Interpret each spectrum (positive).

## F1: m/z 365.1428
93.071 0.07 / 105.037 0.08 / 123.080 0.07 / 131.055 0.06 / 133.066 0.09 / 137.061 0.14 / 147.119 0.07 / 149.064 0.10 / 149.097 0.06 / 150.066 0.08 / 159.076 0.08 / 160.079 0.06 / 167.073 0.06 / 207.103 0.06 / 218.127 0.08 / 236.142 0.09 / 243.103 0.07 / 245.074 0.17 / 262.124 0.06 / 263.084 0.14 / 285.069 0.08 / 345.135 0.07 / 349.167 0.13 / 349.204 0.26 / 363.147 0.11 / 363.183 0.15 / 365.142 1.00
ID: Precursor loses HF to 345.135. Fragments with one fitting formula: 93.071 C7H9+. It comes off at 3.5 min.

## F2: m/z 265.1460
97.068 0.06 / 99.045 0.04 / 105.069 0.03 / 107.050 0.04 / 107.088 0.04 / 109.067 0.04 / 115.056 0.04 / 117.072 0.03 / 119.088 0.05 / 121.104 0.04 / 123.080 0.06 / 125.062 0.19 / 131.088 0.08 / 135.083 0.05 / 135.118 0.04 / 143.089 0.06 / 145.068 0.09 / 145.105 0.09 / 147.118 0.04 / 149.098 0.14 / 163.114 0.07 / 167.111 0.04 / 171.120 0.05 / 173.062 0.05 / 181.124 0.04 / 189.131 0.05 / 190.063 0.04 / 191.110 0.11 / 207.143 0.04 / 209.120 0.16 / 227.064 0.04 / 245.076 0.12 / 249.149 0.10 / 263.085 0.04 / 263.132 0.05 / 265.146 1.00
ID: Best ion formula, uncertain: C15H21O4+. This scan alone may not settle the call. It comes off at 3.6 min.

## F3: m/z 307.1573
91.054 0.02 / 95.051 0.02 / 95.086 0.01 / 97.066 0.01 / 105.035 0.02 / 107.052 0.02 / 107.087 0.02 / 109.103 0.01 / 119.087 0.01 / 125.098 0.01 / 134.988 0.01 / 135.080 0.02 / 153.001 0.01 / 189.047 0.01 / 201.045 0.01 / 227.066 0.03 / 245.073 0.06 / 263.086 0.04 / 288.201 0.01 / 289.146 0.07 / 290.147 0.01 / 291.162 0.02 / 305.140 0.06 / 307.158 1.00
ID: Best ion formula, uncertain: C17H23O5+. This scan alone may not settle the call. It comes off at 3.6 min.

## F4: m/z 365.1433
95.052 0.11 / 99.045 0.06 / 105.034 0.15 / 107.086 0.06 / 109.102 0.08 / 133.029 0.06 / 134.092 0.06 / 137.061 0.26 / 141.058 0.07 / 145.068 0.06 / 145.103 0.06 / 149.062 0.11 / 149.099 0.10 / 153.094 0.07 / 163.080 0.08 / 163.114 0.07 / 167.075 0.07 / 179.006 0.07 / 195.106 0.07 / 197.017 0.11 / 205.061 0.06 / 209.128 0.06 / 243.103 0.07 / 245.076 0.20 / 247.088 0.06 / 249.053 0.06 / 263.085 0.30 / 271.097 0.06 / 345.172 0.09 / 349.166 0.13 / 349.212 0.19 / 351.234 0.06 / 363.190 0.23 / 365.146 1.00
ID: Fragments with one fitting formula: 145.103 C11H13+, 137.061 C8H9O2+, 109.102 C8H13+, 107.086 C8H11+, 99.045 C5H7O2+. It comes off at 3.6 min.

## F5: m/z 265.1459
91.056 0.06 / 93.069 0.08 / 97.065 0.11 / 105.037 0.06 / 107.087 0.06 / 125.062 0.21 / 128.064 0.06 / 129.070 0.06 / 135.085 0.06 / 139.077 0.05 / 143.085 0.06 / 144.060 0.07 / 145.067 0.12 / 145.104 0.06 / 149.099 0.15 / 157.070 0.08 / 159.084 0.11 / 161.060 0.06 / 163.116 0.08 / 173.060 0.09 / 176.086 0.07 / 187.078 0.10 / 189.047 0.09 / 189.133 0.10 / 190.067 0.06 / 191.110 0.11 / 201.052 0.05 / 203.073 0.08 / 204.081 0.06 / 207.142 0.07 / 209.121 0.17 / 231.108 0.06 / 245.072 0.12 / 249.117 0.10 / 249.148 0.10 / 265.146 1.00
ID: Best ion formula, uncertain: C15H21O4+. This scan alone may not settle the call. It comes off at 3.6 min.

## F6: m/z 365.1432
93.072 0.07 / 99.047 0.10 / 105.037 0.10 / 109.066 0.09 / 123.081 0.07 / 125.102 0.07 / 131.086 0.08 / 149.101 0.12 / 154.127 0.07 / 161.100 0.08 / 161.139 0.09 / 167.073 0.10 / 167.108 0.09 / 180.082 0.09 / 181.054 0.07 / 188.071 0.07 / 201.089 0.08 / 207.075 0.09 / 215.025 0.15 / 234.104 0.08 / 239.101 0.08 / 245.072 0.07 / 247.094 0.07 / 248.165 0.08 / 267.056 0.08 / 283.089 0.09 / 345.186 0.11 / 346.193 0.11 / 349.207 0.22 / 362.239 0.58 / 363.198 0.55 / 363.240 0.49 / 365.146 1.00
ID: Fragments with one fitting formula: 131.086 C10H11+, 109.066 C7H9O+. It comes off at 3.6 min.

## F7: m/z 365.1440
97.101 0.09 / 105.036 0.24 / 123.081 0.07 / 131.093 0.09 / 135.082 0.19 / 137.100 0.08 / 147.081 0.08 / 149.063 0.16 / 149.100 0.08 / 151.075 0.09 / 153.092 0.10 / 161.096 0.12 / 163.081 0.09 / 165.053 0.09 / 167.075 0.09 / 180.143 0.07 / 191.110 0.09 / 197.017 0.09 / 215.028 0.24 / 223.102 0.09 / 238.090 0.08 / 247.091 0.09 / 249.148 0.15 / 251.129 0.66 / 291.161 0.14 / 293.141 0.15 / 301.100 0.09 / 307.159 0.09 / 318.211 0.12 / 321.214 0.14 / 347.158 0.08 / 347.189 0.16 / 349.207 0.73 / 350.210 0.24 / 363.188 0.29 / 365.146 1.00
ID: Fragments with one fitting formula: 97.101 C7H13+. It comes off at 3.8 min.

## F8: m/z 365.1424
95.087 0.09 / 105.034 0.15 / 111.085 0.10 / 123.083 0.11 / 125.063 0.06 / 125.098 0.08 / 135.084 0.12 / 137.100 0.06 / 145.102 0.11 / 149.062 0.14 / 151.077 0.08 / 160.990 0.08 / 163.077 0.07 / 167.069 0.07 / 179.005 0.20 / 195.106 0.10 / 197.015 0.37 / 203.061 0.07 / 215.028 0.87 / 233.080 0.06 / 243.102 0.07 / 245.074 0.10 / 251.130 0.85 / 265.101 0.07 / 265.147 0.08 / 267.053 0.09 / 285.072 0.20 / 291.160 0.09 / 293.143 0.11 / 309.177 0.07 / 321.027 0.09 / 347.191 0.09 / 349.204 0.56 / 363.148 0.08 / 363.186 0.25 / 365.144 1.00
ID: Fragments with one fitting formula: 145.102 C11H13+, 95.087 C7H11+. It comes off at 3.9 min.

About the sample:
Source: Homo sapiens
Instrument: maXis
Preparation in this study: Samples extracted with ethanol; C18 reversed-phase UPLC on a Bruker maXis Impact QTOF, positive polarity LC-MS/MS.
Sample metadata: clinical group: healthy late preterm infant; method: C18 RP-UPLC maXis Impact positive mode; material: oral cavity swab
Keywords: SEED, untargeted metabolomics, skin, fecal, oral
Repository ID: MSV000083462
